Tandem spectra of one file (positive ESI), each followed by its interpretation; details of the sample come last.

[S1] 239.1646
{179.143(100) [C12H19O+ (C2H4O2 lost)] / 239.164(34) [precursor] / 123.081(11) [C8H11O+] / 193.159(10) [C13H21O+ (CH2O2 lost)] / 221.155(5) / 95.086(5) [C7H11+] / 147.165(4) / 166.845(4) / 137.096(4)}
-> [M+H]+ of C14H22O3; a weak lead is 3,4-Dimethyl-5-pentyl-2-furanpropanoic acid, CCCCCc1oc(CCC(=O)O)c(C)c1C or something close to it. Retention 5.1 min.
Candidates for C14H22O3 [M+H]+, with the chance of each: 3,4-Dimethyl-5-pentyl-2-furanpropanoic acid, CCCCCc1oc(CCC(=O)O)c(C)c1C: 43%; none of these: 57%

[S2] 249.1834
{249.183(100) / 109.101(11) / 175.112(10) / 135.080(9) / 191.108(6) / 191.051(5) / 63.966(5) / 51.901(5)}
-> The ion is C14H26NaO2+. Another ion of the same compound would help confirm this. Retention 4.6 min.

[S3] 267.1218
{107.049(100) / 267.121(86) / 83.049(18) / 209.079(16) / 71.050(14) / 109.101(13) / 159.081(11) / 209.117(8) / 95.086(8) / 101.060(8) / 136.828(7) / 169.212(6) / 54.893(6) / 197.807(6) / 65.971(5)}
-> Fragments with one fitting formula: 109.101 C8H13+, 107.049 C7H7O+, 101.060 C5H9O2+, 95.086 C7H11+, 83.049 C5H7O+, 71.050 C4H7O+. No formula scored well. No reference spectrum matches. Retention 6.3 min.

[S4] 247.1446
{188.071(100) [C11H10NO2+ (C3H9N lost)] / 60.081(57) [C3H10N+ protonated trimethylamine] / 146.060(53) [C9H8NO+] / 227.195(6) / 77.071(6) [C2H9N2O+] / 120.004(6) / 116.875(6) / 224.080(5) / 105.077(5)}
-> [M]+ of C14H19N2O2, probably Hypaphorine, C[N+](C)(C)C(Cc1c[nH]c2ccccc12)C(=O)O. Retention 1.1 min.
Candidates for C14H19N2O2 [M]+, with the chance of each: Hypaphorine, C[N+](C)(C)C(Cc1c[nH]c2ccccc12)C(=O)O: 88%; none of these: 12%

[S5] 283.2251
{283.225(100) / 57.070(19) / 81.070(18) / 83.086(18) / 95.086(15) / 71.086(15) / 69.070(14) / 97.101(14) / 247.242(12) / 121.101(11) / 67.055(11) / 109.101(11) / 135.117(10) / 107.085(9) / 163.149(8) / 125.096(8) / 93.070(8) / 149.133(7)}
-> Fragments with one fitting formula: 149.133 C11H17+, 135.117 C10H15+, 125.096 C8H13O+, 121.101 C9H13+, 109.101 C8H13+, 107.085 C8H11+, 97.101 C7H13+, 95.086 C7H11+, 93.070 C7H9+, 83.086 C6H11+, 81.070 C6H9+, 71.086 C5H11+, 69.070 C5H9+, 67.055 C5H7+, 57.070 C4H9+. No formula scored well. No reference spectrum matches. Retention 5.5 min.

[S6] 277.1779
{277.178(100) [precursor] / 121.101(11) [C9H13+] / 135.117(9) [C10H15+] / 93.070(8) [C7H9+] / 235.131(7) [C12H20NaO3+ (C3H6 lost)] / 107.085(6) [C8H11+] / 81.070(5) [C6H9+] / 149.132(4) [C11H17+] / 241.195(4) / 95.086(4) [C7H11+] / 156.903(4) / 243.032(3) / 210.077(3) / 207.840(3) / 67.055(3) [C5H7+] / 90.965(3) / 196.924(3) / 71.070(3)}
-> Ion formula probably C15H26NaO3+. Retention 5.1 min.

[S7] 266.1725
{266.173(100) [precursor] / 59.050(13) [C3H7O+] / 105.034(11) [C7H5O+] / 101.031(6) / 72.035(6) / 67.039(5)}
-> C13H25NNaO3+; most likely C13H25NO3 as [M+Na]+. No structure assigned. Another ion of the same compound would help confirm this. Retention 3.7 min.

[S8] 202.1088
{161.082(100) [C8H9N4+ (C2H3N lost)] / 179.093(35) / 202.109(11) [precursor] / 120.056(7) [C6H6N3+ (C4H6N2 lost)] / 193.895(4) / 165.120(4) / 96.045(3) / 73.956(3)}
-> The ion is C10H12N5+. A better scan would help confirm this. Retention 0.0 min.

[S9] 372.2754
{314.233(100) [C17H32NO4+ (C3H6O lost)] / 226.181(49) [C13H24NO2+] / 272.186(23) [C14H26NO4+] / 268.228(22) [C16H30NO2+] / 313.903(9) / 313.939(8) / 72.081(6) [C4H10N+] / 150.834(4) / 147.185(4)}
-> Ion formula probably C20H38NO5+. Retention 3.5 min.

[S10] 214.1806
{154.123(100) [C9H16NO+ (C3H8O lost)] / 172.133(46) [C9H18NO2+ (C3H6 lost)] / 214.181(36) [precursor] / 109.101(30) [C8H13+] / 56.050(17) [C3H6N+] / 84.960(10) / 176.939(10) / 69.070(9) [C5H9+] / 137.096(9) [C9H13O+ (C3H11NO lost)] / 67.055(7) [C5H7+] / 158.928(6) / 204.933(6) / 95.085(5) [C7H11+] / 73.887(5) / 119.086(4) [C9H11+ (C3H13NO2 lost)] / 64.026(4) / 84.112(4)}
-> C12H24NO2+; most likely C12H23NO2 as [M+H]+. No structure assigned. Retention 3.5 min.

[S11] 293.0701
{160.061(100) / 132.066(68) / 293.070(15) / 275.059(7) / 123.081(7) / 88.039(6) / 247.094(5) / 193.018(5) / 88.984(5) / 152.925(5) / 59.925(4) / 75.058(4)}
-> Fragments with one fitting formula: 123.081 C8H11O+, 88.039 C3H6NO2+. No formula scored well. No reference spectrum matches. Retention 3.3 min.

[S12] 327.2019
{89.060(100) [C4H9O2+] / 133.086(50) [C6H13O3+] / 313.810(17) / 177.112(8) [C8H17O4+] / 124.932(7) / 104.114(7) / 104.913(6) / 92.972(6) / 56.898(6) / 58.034(5) / 55.077(5)}
-> [M+H]+ of C14H30O8, probably heptaethylene glycol, OCCOCCOCCOCCOCCOCCOCCO. A better scan would help confirm this. Retention 2.0 min.
Candidates for C14H30O8 [M+H]+, with the chance of each: heptaethylene glycol, OCCOCCOCCOCCOCCOCCOCCO: 90%; none of these: 10%

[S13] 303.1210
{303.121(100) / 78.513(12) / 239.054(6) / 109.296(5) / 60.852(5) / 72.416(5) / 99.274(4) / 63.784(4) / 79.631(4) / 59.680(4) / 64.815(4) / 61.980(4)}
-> Ion formula probably C15H20NaO5+. Another ion of the same compound would help confirm this. Retention 4.4 min.

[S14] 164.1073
{164.107(100) [precursor] / 91.054(28) [C7H7+ (C3H7NO lost)] / 106.037(13) / 113.964(7) / 105.034(5) [C7H5O+ (C3H9N lost)] / 72.938(3) / 72.045(2) [C3H6NO+ (C7H8 lost)] / 136.075(1) [C8H10NO+ (C2H4 lost)] / 118.072(1) / 114.000(1) / 149.182(1) / 101.966(1)}
-> Ion formula probably C10H14NO+. The call may need more than this one scan. Retention 2.8 min.

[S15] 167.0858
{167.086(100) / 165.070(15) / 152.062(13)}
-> The ion is C13H11+. Retention 3.2 min.

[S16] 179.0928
{137.082(100) [C6H9N4+ (C2H2O lost)] / 95.060(26) [C5H7N2+ (C3H4N2O lost)] / 179.093(19) [precursor] / 56.014(17) [C2H2NO+] / 97.040(11) [C4H5N2O+ (C4H6N2 lost)] / 68.050(5) [C4H6N+] / 120.056(4) [C6H6N3+ (C2H5NO lost)] / 110.071(3) / 161.082(2) / 138.103(1) / 69.045(1) / 96.056(1) / 138.066(1) / 162.103(1) / 136.088(1)}
-> C8H11N4O+; most likely C8H10N4O as [M+H]+. No structure assigned. Retention 10.0 min.

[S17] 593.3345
{180.102(100) [C10H14NO2+] / 303.171(34) [C17H23N2O3+] / 301.153(11) / 124.076(8) [C7H10NO+] / 241.213(4) / 114.837(4)}
-> Tentatively Urobilinogen, CCC1=C(C)C(Cc2[nH]c(Cc3[nH]c(CC4NC(=O)C(C)=C4CC)c(C)c3CCC(=O)O)c(CCC(=O)O)c2C)NC1=O (C33H44N4O6, [M+H]+). Retention 4.2 min.
Candidates for C33H44N4O6 [M+H]+, with the chance of each: Urobilinogen, CCC1=C(C)C(Cc2[nH]c(Cc3[nH]c(CC4NC(=O)C(C)=C4CC)c(C)c3CCC(=O)O)c(CCC(=O)O)c2C)NC1=O: 61%; CCC1=C(C)C(Cc2[nH]c(Cc3[nH]c(CC4NC(=O)C(CC)=C4C)c(C)c3CCC(=O)O)c(CCC(=O)O)c2C)NC1=O: 6%; none of these: 33%

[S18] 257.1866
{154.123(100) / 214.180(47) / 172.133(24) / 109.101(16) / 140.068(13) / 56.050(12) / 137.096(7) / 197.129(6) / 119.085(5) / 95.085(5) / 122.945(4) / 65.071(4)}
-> Mass differences fit HNCO to 214.180. Formula candidates: C13H25N2O3+ 0.83. The first would be C13H24N2O3 as [M+H]+. Under C13H25N2O3+: peaks explained: 214.180 C12H24NO2+, 197.129 C10H17N2O2+, 172.133 C9H18NO2+, 154.123 C9H16NO+, 137.096 C9H13O+, 119.085 C9H11+, 109.101 C8H13+, 95.085 C7H11+, 56.050 C3H6N+. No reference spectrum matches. Retention 3.5 min.

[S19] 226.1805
{90.977(100) / 81.070(80) [C6H9+] / 95.086(78) [C7H11+] / 173.133(71) [C13H17+ (2 H2O + NH3 lost)] / 107.086(56) [C8H11+] / 131.086(47) [C10H11+ (C3H13NO2 lost)] / 226.181(46) [precursor] / 93.070(43) [C7H9+] / 67.055(36) [C5H7+] / 163.149(28) [C12H19+ (CH5NO2 lost)] / 83.086(24) [C6H11+] / 180.175(22) [C12H22N+ (CH2O2 lost)] / 79.055(21) [C6H7+] / 209.154(20) [C13H21O2+ (NH3 lost)] / 149.133(19) [C11H17+ (C2H7NO2 lost)] / 69.070(18) [C5H9+] / 121.101(18) [C9H13+] / 147.117(18) [C11H15+ (C2H9NO2 lost)]}
-> The ion is C13H24NO2+. Retention 6.6 min.

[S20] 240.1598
{205.123(100) [C13H17O2+ (H2O + NH3 lost)] / 163.076(47) [C10H11O2+ (C3H11NO lost)] / 159.117(43) [C12H15+ (CH7NO3 lost)] / 240.161(11) [precursor] / 107.049(9) [C7H7O+] / 177.091(8) [C11H13O2+ (C2H9NO lost)] / 69.016(6) / 50.993(5)}
-> [M+NH4]+ of C13H18O3, probably 2-Hydroxyibuprofen, CC(C(=O)O)c1ccc(CC(C)(C)O)cc1. Retention 3.2 min.
Candidates for C13H18O3 [M+NH4]+, with the chance of each: 2-Hydroxyibuprofen, CC(C(=O)O)c1ccc(CC(C)(C)O)cc1: 80%; none of these: 20%

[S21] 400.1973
{161.133(100) [C12H17+] / 207.138(16) [C13H19O2+] / 141.018(15) [C6H5O4+] / 313.987(11) / 85.029(7) [C4H5O2+] / 382.318(6) / 381.318(4) / 224.165(4) / 346.930(3) / 365.916(3)}
-> [M+NH4]+ of C19H26O8; a weak lead is CC(C)Cc1ccc(C(C)C(=O)OC2OC(C(=O)O)C(O)C(O)C2O)cc1 or something close to it. Class: Organooxygen compounds. Retention 3.9 min.
Candidates for C19H26O8 [M+NH4]+, with the chance of each: CC(C)Cc1ccc(C(C)C(=O)OC2OC(C(=O)O)C(O)C(O)C2O)cc1: 69%; none of these: 31%

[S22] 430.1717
{191.107(100) [C12H15O2+] / 219.102(31) [C13H15O3+] / 173.096(17) [C12H13O+] / 141.018(16) [C6H5O4+] / 145.102(9) [C11H13+] / 113.023(5) [C5H5O3+] / 395.136(5) / 159.028(4) [C6H7O5+] / 418.510(3) / 117.070(3) / 59.052(3)}
-> [M+NH4]+ of C19H24O10; a weak lead is CC(Cc1ccc(C(C)C(=O)OC2OC(C(=O)O)C(O)C(O)C2O)cc1)C(=O)O or something close to it. Retention 2.8 min.
Candidates for C19H24O10 [M+NH4]+, with the chance of each: CC(Cc1ccc(C(C)C(=O)OC2OC(C(=O)O)C(O)C(O)C2O)cc1)C(=O)O: 17%; none of these: 83%

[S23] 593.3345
{344.174(100) [C19H24N2O4+•] / 343.167(56) / 345.176(11) / 204.135(7) [C8H18N3O3+] / 541.527(7) / 444.138(6) / 178.038(6) / 110.874(5)}
-> C33H45N4O6+; most likely C33H44N4O6 as [M+H]+. No structure assigned. Class: Tetrapyrroles and derivatives. Retention 3.2 min.
Candidates for C33H44N4O6 [M+H]+, with the chance of each: CCC1=C(C)C(Cc2[nH]c(C=C3N=C(CC4NC(=O)C(C)C4CC)C(C)=C3CCC(=O)O)c(CCC(=O)O)c2C)NC1=O (in silico): 16%; none of these: 84%

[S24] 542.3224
{104.107(100) [C5H14NO+] / 483.250(15) [C23H41NaO7P+ (C3H9N lost)] / 86.097(13) [C5H12N+] / 146.982(11) [C2H5NaO4P+] / 91.889(8) / 89.060(7) / 99.019(6) / 412.105(5) / 226.796(5)}
-> C26H50NNaO7P+; most likely C26H50NO7P as [M+Na]+. No structure assigned. Class: Glycerophospholipids. Retention 5.0 min.

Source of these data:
Organism or sample type: Homo sapiens
Mass spectrometer: Q Exactive
Material: plasma
Clinical group: osteoarthritis
Dataset: 05122022 Osteoarthritis plasma
Tags: plasma, arthritis
Accession: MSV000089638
